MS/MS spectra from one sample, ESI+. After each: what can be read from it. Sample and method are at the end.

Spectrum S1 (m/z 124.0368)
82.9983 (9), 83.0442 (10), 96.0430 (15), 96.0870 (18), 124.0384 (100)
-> Tentative composition C4H7NNaO2+. This scan alone may not settle the call. Elutes at 7.4 min.

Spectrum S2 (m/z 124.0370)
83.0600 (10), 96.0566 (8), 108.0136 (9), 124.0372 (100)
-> Tentative composition C4H7NNaO2+. This scan alone may not settle the call. Elutes at 6.7 min.

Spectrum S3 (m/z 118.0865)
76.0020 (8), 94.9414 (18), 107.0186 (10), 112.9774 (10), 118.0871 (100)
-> Composition C5H12NO2+; not identified further. Elutes at 6.3 min.

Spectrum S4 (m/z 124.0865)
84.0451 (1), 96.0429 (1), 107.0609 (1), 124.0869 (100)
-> Likely formula C6H9N3 ([M+H]+, ion C6H10N3+). Elutes at 8.3 min.

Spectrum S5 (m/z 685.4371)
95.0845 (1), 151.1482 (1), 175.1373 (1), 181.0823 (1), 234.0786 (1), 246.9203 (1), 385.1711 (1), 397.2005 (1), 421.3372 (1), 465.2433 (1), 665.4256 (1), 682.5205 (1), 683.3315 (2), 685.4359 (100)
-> Composition C42H63NaO4P+; not identified further. This ion alone may not settle the call. Elutes at 9.9 min.

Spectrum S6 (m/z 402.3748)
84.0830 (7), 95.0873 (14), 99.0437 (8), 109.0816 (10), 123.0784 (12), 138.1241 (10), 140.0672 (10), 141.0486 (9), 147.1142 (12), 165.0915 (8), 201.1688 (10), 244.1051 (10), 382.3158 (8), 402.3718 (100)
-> Composition C27H48NO+; not identified further. This scan alone may not settle the call. Elutes at 9.0 min.

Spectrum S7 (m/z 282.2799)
83.0836 (6), 97.1015 (6, C7H13+), 100.0752 (7, C5H10NO+), 109.1011 (8, C8H13+), 111.0802 (5, C7H11O+), 111.1133 (7), 114.0904 (8, C6H12NO+), 153.1285 (5), 170.1522 (5), 181.1596 (6, C12H21O+), 184.1693 (5, C11H22NO+ (loss of C7H14)), 247.2408 (16, C18H31+ (loss of H2O + NH3)), 265.2529 (14, C18H33O+ (loss of NH3)), 282.2806 (100, C18H36NO+ precursor)
-> A weak lead: FA 18:1 amide, C18H35NO, [M+H]+. Confidence 0.60. Elutes at 6.3 min.

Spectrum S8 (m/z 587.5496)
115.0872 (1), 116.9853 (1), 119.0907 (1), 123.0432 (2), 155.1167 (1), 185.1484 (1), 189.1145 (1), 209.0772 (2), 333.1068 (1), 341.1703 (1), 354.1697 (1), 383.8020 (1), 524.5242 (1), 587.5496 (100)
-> Composition C36H72N2NaO2+; not identified further. This ion alone may not settle the call. Elutes at 9.6 min.

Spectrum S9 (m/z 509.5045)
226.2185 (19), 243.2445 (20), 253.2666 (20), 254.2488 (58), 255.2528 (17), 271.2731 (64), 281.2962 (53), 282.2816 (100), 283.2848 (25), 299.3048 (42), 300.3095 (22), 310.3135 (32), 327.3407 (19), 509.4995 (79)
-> Composition C32H65N2O2+; not identified further. This scan alone may not settle the call. Elutes at 9.3 min.

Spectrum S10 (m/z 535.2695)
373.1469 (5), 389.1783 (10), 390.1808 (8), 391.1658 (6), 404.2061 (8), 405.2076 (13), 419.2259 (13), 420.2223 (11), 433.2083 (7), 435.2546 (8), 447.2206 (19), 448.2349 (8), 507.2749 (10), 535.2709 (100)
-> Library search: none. No confident formula. Precursor loses CO to 507.2749. Elutes at 6.9 min.

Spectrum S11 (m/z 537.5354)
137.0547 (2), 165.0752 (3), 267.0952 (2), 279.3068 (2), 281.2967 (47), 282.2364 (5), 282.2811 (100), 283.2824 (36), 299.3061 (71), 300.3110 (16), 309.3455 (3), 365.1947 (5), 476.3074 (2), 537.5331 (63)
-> Composition C34H69N2O2+; not identified further. This scan alone may not settle the call. Elutes at 7.4 min.

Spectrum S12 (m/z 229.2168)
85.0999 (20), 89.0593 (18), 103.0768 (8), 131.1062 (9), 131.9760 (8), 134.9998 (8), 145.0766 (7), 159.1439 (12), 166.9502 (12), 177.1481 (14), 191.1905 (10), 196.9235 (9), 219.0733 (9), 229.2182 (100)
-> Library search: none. No confident formula. By mass alone: 89.0593 C4H9O2+. Elutes at 6.0 min.

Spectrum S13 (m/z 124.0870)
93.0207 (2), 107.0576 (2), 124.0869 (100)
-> Composition C6H10N3+; not identified further. This scan alone may not settle the call. Elutes at 9.8 min.

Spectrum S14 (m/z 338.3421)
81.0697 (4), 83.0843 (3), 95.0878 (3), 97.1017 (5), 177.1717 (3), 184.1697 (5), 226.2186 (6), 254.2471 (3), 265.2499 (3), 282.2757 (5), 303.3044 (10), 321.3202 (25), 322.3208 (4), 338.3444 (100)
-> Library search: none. No confident formula. Precursor loses H2O + NH3 to 303.3044. By mass alone: 97.1017 C7H13+, 83.0843 C6H11+, 81.0697 C6H9+. Elutes at 7.8 min.

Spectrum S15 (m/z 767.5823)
135.1182 (5), 201.1651 (5), 261.1798 (5), 309.2591 (5, C23H33+), 339.2697 (9, C24H35O+), 355.2668 (9), 357.2798 (100, C24H37O2+), 358.2834 (23), 359.2816 (6), 373.2738 (13, C24H37O3+), 714.5571 (5), 729.5457 (16), 730.5471 (11), 731.5544 (8)
-> Tentative composition C48H79O7+. This ion alone may not settle the call. Confidence 0.56. Elutes at 7.1 min.

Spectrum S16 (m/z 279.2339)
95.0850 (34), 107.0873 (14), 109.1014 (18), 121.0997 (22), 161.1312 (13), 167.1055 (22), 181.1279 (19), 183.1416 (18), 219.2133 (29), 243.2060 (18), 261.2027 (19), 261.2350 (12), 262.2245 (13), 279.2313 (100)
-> Composition C18H31O2+; not identified further. This scan alone may not settle the call. Some main peaks are unassigned, so the spectrum may be mixed. Elutes at 6.1 min.

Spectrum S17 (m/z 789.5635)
109.1028 (2), 176.1474 (2), 183.1234 (2), 242.1311 (2), 337.2354 (2), 357.2794 (7, C24H37O2+), 358.2936 (2), 397.2748 (17, C26H37O3+), 398.2817 (5, C26H38O3+•), 415.2836 (23), 416.2849 (5), 433.3027 (4), 455.1990 (2), 789.5667 (100, C48H78NaO7+ precursor)
-> Tentative composition C48H78NaO7+. Confidence 0.59. Elutes at 7.5 min.
Candidates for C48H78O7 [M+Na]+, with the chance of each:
  CC(CCC(=O)OC1CCC2(C)C(C1)CC(O)C1C2CCC2(C)C(C(C)CCC(=O)O)CCC12)C1CCC2C3C(O)CC4CC(O)CCC4(C)C3CCC12C, p=0.15
  CC(CCC(=O)O)C1CCC2C3C(O)CC4CC(OC(=O)CCC(C)C5CCC6C7CCC8CC(O)CCC8(C)C7CC(O)C56C)CCC4(C)C3CCC12C, p=0.06
  CC(CCC(=O)OC1CCC2(C)C(CCC3C2CC(O)C2(C)C(C(C)CCC(=O)O)CCC32)C1)C1CCC2C3CCC4CC(O)CCC4(C)C3CC(O)C12C, p=0.03
  other, p=0.76

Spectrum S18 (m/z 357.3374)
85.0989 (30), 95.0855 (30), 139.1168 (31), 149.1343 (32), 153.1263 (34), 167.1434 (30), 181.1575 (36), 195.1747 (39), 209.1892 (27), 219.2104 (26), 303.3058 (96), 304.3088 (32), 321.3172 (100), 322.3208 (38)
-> Composition C22H45O3+; not identified further. This ion alone may not settle the call. Elutes at 6.9 min.

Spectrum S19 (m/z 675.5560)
109.1014 (2), 133.1024 (3), 135.1139 (4), 247.1715 (3), 265.2527 (8, C18H33O+), 283.2637 (28, C18H35O2+), 284.2675 (10), 311.2716 (3), 339.2704 (13), 340.2745 (4), 357.2792 (100, C24H37O2+), 358.2852 (21), 359.2814 (3), 375.2921 (4)
-> Likely formula C42H74O6 ([M+H]+, ion C42H75O6+). Confidence 0.87. Elutes at 8.5 min.
Candidates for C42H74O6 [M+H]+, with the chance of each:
  CCCCCCC(O)CCCCCCCCCCC(=O)OC1CCC2(C)C(CCC3C2CC(O)C2(C)C(C(C)CCC(=O)O)CCC32)C1 (in silico), p=0.08
  CCCCCCC(O)CCCCCCCCCCC(=O)OC1CCC2(C)C(C1)CC(O)C1C2CCC2(C)C(C(C)CCC(=O)O)CCC12 (in silico), p=0.06
  other, p=0.86

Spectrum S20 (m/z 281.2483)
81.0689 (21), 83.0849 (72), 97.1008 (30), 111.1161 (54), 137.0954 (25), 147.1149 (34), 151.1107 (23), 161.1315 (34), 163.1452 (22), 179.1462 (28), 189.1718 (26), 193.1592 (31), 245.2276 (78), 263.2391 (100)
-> Composition C18H33O2+; not identified further. Elutes at 6.5 min.

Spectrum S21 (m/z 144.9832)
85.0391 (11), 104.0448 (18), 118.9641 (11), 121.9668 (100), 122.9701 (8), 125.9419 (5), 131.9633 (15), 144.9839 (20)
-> Tentative composition C5H2N2NaS+. This spectrum alone may not be enough to confirm it. Some main peaks are unassigned, so the spectrum may be mixed. Elutes at 9.8 min.

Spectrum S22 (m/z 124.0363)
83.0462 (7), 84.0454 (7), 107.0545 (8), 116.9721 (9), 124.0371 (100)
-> Tentative composition C4H7NNaO2+. This scan alone may not settle the call. Elutes at 8.1 min.

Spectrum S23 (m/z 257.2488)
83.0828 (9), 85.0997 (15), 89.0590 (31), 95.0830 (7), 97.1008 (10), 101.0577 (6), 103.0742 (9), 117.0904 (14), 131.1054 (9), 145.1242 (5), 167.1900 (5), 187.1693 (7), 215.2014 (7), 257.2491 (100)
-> Composition C16H33O2+; not identified further. Elutes at 6.8 min.

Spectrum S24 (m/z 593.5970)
101.0585 (4, C5H9O2+), 113.0563 (2), 309.3250 (41, C20H41N2+), 310.3123 (59, C20H40NO+), 311.3165 (15), 327.3373 (50, C20H43N2O+), 328.3405 (19), 329.3404 (3), 534.3967 (2), 575.5953 (3), 576.5839 (3), 591.2858 (2), 591.5834 (2), 593.5978 (100, C38H77N2O2+ precursor)
-> [M+H]+ of C38H76N2O2; probably CCCCCCCCCCCCCCCCCC(=O)NCCNC(=O)CCCCCCCCCCCCCCCCC or a near isomer. Confidence 0.72. Elutes at 9.8 min.
Candidates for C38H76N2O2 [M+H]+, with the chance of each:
  CCCCCCCCCCCCCCCCCC(=O)NCCNC(=O)CCCCCCCCCCCCCCCCC, p=0.72
  other, p=0.28

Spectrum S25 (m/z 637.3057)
81.0703 (1), 117.0676 (2), 147.1156 (4, C11H15+), 337.0240 (11), 338.0250 (3), 393.0870 (9, C15H23O8P2+), 399.0308 (1), 525.1790 (7, C25H35O8P2+), 526.1842 (2), 527.2059 (2), 581.2459 (43, C29H43O8P2+ (loss of C4H8)), 582.2484 (11), 583.2488 (3), 637.3067 (100, C33H51O8P2+ precursor)
-> Tentative composition C33H51O8P2+. Confidence 0.58. Elutes at 6.7 min.
Candidates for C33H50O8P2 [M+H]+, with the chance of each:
  CC(C)(C)c1ccc(OP2(=O)OCC3(CO2)COP(=O)(Oc2ccc(C(C)(C)C)cc2C(C)(C)C)OC3)c(C(C)(C)C)c1, p=0.47
  other, p=0.53

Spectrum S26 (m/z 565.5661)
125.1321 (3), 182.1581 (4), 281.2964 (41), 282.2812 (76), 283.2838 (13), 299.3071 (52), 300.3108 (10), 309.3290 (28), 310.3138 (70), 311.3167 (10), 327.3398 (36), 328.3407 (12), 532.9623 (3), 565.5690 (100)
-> Tentative composition C36H73N2O2+. This spectrum alone may not be enough to confirm it. Elutes at 9.5 min.

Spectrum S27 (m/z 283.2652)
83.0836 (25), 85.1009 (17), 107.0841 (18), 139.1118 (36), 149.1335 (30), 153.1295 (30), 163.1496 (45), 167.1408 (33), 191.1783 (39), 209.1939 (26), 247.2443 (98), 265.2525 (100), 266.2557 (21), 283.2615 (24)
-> Composition C18H35O2+; not identified further. This scan alone may not settle the call. Elutes at 7.0 min.

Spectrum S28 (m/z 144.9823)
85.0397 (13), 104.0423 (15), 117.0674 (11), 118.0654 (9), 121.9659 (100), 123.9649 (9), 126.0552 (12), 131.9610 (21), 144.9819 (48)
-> Reads as inorganic or metal-containing ion. Confidence 0.80. Elutes at 8.7 min.

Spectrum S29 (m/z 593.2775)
388.1699 (8, C28H22NO+), 389.1788 (16, C19H25N4O5+), 404.1989 (9), 416.1993 (10), 418.2167 (11, C30H28NO+), 431.1833 (9), 445.1976 (17, C28H29O5+), 446.2155 (13), 447.2215 (20, C31H29NO2+•), 505.2276 (8, C33H31NO4+•), 506.2224 (10), 533.2503 (18), 534.2549 (10), 593.2762 (100, C35H37N4O5+ precursor)
-> Tentative composition C35H37N4O5+. This scan alone may not settle the call. Confidence 0.75. Elutes at 6.7 min.
